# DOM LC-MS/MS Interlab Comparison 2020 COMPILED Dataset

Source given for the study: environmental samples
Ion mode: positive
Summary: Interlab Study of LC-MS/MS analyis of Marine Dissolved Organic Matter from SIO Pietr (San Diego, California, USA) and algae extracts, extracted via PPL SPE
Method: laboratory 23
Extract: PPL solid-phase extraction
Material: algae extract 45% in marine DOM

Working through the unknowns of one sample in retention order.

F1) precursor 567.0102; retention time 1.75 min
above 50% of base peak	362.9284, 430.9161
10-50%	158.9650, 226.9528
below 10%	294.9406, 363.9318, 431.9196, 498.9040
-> Likely inorganic or metal-containing ion.

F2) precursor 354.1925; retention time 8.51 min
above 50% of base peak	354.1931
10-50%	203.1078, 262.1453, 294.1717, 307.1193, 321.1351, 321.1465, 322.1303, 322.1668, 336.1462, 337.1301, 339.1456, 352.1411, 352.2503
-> Neutral losses: CH4O to 322.1668, C2H4O2 to 294.1717.

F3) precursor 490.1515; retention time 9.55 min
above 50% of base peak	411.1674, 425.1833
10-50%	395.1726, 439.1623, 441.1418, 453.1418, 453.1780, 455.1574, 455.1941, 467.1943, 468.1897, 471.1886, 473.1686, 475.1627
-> Not annotated.

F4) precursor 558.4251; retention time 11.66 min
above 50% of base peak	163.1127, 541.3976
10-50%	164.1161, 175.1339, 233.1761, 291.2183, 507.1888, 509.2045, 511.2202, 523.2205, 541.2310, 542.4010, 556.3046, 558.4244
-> Neutral losses: NH3 to 541.3976. Ranked ion formulas (unconfirmed): C29H62NNaO5P+ (42% of fragment height).

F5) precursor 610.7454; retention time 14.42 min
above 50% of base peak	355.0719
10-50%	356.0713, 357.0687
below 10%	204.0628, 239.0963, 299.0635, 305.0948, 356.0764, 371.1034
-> Likely siloxane background ion.

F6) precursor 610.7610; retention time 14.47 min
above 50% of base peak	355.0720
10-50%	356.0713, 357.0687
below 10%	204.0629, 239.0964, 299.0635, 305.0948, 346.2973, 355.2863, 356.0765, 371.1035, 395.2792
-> Likely siloxane background ion.

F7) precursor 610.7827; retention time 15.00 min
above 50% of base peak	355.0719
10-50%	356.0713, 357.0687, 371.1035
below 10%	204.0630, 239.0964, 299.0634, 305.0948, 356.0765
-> Likely siloxane background ion.

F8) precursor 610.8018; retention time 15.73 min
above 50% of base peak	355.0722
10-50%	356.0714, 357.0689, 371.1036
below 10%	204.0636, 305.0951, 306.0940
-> Likely siloxane background ion.

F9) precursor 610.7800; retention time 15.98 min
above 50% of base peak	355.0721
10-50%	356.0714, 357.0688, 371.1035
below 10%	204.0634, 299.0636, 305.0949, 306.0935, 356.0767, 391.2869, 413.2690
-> Likely siloxane background ion.

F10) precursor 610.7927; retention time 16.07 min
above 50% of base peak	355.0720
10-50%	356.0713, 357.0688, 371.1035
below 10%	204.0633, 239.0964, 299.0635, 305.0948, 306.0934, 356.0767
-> Likely siloxane background ion.
